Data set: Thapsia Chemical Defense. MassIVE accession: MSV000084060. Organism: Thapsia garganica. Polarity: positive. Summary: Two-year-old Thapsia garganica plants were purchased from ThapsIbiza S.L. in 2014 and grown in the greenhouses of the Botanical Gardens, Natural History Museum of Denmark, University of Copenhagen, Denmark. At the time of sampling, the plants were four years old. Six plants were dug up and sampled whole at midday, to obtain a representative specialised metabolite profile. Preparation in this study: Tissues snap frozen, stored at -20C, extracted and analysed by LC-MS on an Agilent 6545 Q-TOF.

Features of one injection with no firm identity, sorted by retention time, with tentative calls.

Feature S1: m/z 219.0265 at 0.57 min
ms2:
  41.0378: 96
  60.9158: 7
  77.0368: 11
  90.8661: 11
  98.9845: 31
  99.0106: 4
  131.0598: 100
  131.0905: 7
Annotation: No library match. No confident formula. Small ions: 41.0378 C3H5+.

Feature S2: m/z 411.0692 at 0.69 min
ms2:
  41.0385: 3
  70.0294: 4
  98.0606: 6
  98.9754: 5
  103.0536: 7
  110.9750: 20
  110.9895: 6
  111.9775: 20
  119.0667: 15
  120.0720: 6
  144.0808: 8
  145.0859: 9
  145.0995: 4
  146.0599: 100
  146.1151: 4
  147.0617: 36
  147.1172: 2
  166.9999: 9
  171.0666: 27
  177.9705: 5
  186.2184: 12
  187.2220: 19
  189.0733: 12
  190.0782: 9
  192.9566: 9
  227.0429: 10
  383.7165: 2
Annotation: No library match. No confident formula. Small ions: 144.0808 C10H10N+, 103.0536 C8H7+, 98.0606 C5H8NO+.

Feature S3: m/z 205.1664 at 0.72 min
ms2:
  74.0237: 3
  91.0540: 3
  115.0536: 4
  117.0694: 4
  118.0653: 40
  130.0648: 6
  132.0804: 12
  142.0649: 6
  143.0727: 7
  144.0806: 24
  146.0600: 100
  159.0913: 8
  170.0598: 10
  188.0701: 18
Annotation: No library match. No confident formula.

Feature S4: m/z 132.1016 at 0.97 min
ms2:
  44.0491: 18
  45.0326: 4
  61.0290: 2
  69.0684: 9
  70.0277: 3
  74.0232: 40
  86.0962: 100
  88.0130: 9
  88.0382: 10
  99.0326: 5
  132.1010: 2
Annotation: [M+H]+ of C6H13NO2; a weak lead is Leucine, CC(C)CC(N)C(=O)O or something close to it. (p = 0.53).
Fragment ions: 132.1010 = C6H14NO2+ (precursor); 88.0382 = C3H6NO2+; 86.0962 = C5H12N+; 74.0232 = C2H4NO2+; 45.0326 = C2H5O+; 44.0491 = C2H6N+
Possible structures for C6H13NO2 [M+H]+ (probability): Leucine, CC(C)CC(N)C(=O)O: 0.53; Isoleucine, CCC(C)C(N)C(=O)O: 0.06; something else: 0.41

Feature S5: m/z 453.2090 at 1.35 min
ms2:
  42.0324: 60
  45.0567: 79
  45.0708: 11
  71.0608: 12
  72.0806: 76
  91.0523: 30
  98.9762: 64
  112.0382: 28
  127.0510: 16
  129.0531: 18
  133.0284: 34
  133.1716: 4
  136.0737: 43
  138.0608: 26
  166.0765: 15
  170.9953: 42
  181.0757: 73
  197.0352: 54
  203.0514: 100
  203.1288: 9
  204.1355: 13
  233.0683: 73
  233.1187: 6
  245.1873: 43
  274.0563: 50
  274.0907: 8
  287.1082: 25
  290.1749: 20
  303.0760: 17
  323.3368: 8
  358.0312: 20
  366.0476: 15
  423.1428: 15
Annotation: Best ion formula, uncertain: C18H38KO10+. Another ion of the same compound would help confirm this. Much of the strong signal is not assigned to this ion.

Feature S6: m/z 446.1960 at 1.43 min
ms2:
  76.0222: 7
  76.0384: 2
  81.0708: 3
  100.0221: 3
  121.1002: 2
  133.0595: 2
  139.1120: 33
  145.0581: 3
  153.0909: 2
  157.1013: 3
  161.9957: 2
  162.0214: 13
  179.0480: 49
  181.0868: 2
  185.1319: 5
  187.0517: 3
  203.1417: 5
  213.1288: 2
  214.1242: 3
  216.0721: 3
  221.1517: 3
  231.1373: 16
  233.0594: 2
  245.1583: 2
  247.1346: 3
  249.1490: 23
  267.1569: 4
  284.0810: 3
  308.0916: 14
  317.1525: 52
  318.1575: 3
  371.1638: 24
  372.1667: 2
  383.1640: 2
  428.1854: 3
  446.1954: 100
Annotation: Best ion formula, uncertain: C19H32N3O7S+. A better scan would help confirm this. (p = 0.76).
Fragment ions: 446.1954 = C19H32N3O7S+ (precursor); 428.1854 = C19H30N3O6S+; 371.1638 = C17H27N2O5S+; 317.1525 = C14H25N2O4S+; 308.0916 = C10H18N3O6S+; 284.0810 = C9H18NO7S+; 249.1490 = C15H21O3+; 231.1373 = C15H19O2+; 214.1242 = C11H20NOS+; 185.1319 = C14H17+; 181.0868 = C10H13O3+; 162.0214 = C5H8NO3S+; 157.1013 = C12H13+; 153.0909 = C9H13O2+; 139.1120 = C9H15O+; 100.0221 = C4H6NS+; 81.0708 = C6H9+; 76.0384 = C2H6NO2+; 76.0222 = C2H6NS+

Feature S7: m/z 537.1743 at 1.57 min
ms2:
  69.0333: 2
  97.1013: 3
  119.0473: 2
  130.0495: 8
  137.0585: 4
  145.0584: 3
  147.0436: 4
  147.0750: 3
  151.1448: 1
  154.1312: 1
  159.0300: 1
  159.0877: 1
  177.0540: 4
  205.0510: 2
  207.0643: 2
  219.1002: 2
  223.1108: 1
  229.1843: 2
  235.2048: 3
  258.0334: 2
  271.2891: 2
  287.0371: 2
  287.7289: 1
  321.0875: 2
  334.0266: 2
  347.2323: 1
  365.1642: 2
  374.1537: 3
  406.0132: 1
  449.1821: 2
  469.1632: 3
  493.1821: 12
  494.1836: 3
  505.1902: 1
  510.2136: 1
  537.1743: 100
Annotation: Best ion formula, uncertain: C24H34KO11+. Another ion of the same compound would help confirm this.

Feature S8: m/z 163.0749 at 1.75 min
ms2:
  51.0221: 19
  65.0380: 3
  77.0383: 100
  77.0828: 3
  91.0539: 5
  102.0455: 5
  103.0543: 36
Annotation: [M+H]+ of C10H10O2; a weak lead is Methylcinnamate, COC(=O)C=Cc1ccccc1 or something close to it. (p = 0.54).
Fragment ions: 103.0543 = C8H7+; 91.0539 = C7H7+; 77.0383 = C6H5+; 51.0221 = C4H3+
Possible structures for C10H10O2 [M+H]+ (probability): Methylcinnamate, COC(=O)C=Cc1ccccc1: 0.32; something else: 0.68

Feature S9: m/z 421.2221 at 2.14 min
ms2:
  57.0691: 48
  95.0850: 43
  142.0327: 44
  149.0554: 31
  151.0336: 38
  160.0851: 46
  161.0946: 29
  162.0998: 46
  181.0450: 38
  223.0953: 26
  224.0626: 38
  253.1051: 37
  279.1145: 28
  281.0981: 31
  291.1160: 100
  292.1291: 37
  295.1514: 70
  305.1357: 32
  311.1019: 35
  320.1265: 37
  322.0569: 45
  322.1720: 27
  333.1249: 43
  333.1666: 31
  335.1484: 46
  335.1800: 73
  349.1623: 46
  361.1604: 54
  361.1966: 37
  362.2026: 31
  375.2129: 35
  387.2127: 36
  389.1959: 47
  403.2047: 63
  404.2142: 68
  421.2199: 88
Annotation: Best ion formula, uncertain: C23H33O7+. This spectrum alone may not be enough to confirm it. Much of the strong signal is not assigned to this ion.

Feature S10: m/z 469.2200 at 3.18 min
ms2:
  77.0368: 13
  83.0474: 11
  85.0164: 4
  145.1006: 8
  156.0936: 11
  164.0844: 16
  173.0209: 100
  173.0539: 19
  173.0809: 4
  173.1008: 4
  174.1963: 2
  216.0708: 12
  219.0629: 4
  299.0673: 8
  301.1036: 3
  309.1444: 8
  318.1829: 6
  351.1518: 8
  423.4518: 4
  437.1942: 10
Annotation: Likely formula C25H34O7 ([M+Na]+, ion C25H34NaO7+). A better scan would help confirm this. (p = 0.87).
Fragment ions: 437.1942 = C24H30NaO6+; 309.1444 = C18H22NaO3+; 219.0629 = C10H12NaO4+; 173.0809 = C8H13O4+; 173.0209 = C8H6NaO3+; 156.0936 = C12H12+•; 145.1006 = C11H13+; 83.0474 = C3H8NaO+

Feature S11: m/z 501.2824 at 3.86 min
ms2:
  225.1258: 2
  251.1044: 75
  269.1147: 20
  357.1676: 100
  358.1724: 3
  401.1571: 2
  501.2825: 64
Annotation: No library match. Ranked ion formulas (unconfirmed): C27H42NaO7+ 0.37.

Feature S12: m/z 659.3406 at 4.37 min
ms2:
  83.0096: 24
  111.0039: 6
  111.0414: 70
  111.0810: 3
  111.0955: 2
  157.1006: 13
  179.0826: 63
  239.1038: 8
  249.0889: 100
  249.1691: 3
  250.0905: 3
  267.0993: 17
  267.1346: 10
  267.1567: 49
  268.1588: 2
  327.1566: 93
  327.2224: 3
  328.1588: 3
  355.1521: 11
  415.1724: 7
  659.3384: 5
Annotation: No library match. Ranked ion formulas (unconfirmed): C34H52NaO11+ 0.16. Small ions: 157.1006 C12H13+.

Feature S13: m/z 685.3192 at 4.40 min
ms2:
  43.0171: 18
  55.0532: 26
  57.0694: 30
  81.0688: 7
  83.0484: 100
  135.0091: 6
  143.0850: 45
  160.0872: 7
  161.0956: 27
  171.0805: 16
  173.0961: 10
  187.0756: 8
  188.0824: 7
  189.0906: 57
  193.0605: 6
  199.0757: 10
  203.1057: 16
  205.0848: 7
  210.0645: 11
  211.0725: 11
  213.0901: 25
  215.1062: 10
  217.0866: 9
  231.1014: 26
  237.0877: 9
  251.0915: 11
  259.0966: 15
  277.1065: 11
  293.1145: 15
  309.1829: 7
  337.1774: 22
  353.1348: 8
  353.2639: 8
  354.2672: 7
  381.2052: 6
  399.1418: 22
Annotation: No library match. Ranked ion formulas (unconfirmed): C30H54O15P+ 0.16. Small ions: 143.0850 C11H11+, 57.0694 C4H9+, 55.0532 C4H7+, 43.0171 C2H3O+.

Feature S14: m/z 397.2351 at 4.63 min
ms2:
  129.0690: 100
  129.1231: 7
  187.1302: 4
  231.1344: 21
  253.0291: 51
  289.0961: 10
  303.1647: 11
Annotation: Best ion formula, uncertain: C25H33O4+. Another ion of the same compound would help confirm this. (p = 0.61).
Fragment ions: 129.0690 = C10H9+

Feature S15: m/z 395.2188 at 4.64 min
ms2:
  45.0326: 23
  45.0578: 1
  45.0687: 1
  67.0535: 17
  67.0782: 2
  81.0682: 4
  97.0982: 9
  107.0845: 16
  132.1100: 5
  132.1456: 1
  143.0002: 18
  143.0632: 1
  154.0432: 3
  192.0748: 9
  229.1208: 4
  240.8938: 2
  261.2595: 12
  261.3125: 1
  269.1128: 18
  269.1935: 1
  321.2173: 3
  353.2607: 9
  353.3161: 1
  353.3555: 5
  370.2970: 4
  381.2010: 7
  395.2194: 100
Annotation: Best ion formula, uncertain: C23H32NaO4+. (p = 0.53).
Fragment ions: 395.2194 = C23H32NaO4+ (precursor); 381.2010 = C22H30NaO4+; 321.2173 = C21H30NaO+; 269.1128 = C15H18NaO3+; 107.0845 = C8H11+; 67.0535 = C5H7+; 45.0326 = C2H5O+
Possible structures for C23H32O4 [M+Na]+ (probability): C=C(C)C1CCC(C)=CC1c1c(O)cc(CCCCC)c(C(=O)OC)c1O: 0.19; something else: 0.81

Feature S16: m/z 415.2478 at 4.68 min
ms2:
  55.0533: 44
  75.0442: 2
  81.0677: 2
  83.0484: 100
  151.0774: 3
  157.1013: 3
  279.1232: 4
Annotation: Likely formula C25H34O5 ([M+H]+, ion C25H35O5+). (p = 0.74).
Fragment ions: 83.0484 = C5H7O+; 55.0533 = C4H7+
